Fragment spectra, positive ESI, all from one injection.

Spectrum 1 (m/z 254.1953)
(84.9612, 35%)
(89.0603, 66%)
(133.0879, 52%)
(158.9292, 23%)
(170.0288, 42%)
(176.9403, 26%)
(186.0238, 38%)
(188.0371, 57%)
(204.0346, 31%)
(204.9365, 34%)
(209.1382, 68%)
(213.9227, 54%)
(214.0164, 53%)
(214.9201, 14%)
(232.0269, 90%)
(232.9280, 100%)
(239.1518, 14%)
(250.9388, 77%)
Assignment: Precursor loses C2H7N to 209.1382. Tentative composition C11H28NO5+. This scan alone may not settle the call. Some main peaks are unassigned, so the spectrum may be mixed. RT 1.1 min.

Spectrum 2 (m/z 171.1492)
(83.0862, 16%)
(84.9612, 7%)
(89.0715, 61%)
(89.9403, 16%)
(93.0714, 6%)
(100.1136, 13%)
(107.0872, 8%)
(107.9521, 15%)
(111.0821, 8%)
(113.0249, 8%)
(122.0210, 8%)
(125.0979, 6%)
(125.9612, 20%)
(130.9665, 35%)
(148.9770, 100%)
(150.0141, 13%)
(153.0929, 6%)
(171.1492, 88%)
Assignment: Tentative composition C9H19N2O+. Some main peaks are unassigned, so the spectrum may be mixed. RT 1.2 min.

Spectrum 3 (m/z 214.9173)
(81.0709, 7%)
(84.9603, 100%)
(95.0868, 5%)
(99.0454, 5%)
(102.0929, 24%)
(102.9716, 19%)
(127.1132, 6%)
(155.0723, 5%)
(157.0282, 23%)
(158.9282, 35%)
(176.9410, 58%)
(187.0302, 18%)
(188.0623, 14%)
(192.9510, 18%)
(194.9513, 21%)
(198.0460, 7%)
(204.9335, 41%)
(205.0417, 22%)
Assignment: Reads as inorganic or metal-containing ion. RT 1.0 min.

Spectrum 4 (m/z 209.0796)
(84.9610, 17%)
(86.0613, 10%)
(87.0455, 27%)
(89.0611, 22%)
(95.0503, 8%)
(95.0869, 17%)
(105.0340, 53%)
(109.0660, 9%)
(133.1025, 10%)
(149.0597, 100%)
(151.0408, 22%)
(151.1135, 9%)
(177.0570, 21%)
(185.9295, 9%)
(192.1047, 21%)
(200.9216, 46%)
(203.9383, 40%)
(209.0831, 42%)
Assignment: Precursor loses C2H4O2 to 149.0597. Ion C11H13O4+, likely [M+H]+ of C11H12O4; structure open. RT 1.2 min.

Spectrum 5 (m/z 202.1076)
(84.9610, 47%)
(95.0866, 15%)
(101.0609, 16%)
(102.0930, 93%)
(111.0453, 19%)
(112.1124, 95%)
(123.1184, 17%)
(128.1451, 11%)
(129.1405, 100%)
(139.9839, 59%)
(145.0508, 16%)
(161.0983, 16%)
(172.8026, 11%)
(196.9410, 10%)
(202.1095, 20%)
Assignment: Precursor loses C3H9NO2 to 111.0453. Tentative composition C9H16NO4+. This scan alone may not settle the call. RT 1.1 min.

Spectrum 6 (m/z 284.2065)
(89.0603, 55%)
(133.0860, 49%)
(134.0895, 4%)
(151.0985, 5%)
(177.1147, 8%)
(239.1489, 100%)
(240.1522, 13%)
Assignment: Precursor loses C2H7N to 239.1489. Tentatively 3,6,9,12,15-Pentaoxaheptadecan-1-ol, CCOCCOCCOCCOCCOCCO (C12H26O6, [M+NH4]+). Class: Organooxygen compounds. RT 1.0 min.
Structure candidates for C12H26O6 [M+NH4]+, most likely first: 55% 3,6,9,12,15-Pentaoxaheptadecan-1-ol, CCOCCOCCOCCOCCOCCO; 45% not listed

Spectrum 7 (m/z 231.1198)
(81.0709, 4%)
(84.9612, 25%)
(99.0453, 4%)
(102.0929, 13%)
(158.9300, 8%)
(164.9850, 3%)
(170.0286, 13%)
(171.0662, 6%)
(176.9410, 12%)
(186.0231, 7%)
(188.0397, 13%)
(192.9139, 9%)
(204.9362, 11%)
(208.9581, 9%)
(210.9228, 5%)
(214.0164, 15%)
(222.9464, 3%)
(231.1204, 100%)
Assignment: Tentative composition C9H20NaO5+. Another ion of the same compound would help confirm this. RT 1.1 min.

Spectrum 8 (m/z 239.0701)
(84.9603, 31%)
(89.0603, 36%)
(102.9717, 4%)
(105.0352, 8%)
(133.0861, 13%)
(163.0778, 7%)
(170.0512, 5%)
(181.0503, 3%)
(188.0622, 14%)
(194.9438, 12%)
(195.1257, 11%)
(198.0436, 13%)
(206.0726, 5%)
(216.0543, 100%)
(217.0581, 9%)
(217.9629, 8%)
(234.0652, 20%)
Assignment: Probably not a sample metabolite as such: calcium adduct ion, CaC9H15N2O3+. RT 1.1 min.

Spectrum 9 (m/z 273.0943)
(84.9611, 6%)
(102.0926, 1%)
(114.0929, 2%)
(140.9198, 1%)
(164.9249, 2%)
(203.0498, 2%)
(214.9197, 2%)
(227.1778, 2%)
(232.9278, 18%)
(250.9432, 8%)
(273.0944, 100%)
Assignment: Reads as inorganic or metal-containing ion. RT 1.1 min.

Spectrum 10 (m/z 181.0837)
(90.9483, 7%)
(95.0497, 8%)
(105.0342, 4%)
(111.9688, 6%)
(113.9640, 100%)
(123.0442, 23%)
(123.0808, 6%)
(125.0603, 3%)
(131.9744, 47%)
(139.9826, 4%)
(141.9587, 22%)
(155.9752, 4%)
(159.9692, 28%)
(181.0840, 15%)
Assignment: The ion is C8H14NaO3+. Another ion of the same compound would help confirm this. Some main peaks are unassigned, so the spectrum may be mixed. RT 1.0 min.

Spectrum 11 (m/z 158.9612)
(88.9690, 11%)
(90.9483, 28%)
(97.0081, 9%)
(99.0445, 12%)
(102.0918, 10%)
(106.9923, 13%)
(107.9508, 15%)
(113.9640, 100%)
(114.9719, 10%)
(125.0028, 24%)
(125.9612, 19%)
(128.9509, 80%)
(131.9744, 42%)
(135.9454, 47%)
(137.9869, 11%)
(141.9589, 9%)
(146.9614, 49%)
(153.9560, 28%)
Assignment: Reads as inorganic or metal-containing ion. RT 1.0 min.

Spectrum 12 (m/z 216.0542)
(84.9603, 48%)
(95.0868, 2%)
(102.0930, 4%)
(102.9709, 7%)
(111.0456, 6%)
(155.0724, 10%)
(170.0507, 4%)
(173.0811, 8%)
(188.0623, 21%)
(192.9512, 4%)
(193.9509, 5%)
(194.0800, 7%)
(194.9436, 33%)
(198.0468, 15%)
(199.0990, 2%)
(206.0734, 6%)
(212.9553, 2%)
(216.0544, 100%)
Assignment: Probably not a sample metabolite as such: calcium adduct ion, CaC8H13N2ONa+. RT 1.1 min.

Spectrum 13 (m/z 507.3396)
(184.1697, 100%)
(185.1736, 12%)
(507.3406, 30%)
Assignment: Ion C26H48N2NaO6+, likely [M+Na]+ of C26H48N2O6; structure open. Another ion of the same compound would help confirm this. RT 1.1 min.

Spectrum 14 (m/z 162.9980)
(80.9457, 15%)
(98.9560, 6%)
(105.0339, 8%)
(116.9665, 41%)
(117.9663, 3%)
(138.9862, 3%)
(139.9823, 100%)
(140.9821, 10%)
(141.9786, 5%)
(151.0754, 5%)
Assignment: Reads as inorganic or metal-containing ion. RT 1.1 min.

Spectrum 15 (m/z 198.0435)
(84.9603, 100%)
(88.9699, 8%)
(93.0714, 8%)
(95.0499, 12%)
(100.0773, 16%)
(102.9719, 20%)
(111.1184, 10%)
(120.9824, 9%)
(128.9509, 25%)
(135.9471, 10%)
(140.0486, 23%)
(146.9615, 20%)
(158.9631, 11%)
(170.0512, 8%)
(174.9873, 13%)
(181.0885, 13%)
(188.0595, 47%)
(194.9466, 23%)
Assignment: Low-mass fragments fit 95.0499 C6H7O+. RT 1.1 min.

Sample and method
Listed for the study as a whole: Homo sapiens, environmental samples
Instrument: Orbitrap (Q-Exactive)
Study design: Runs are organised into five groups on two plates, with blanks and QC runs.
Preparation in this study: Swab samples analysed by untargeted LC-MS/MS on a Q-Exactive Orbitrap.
Material: swab
Accession: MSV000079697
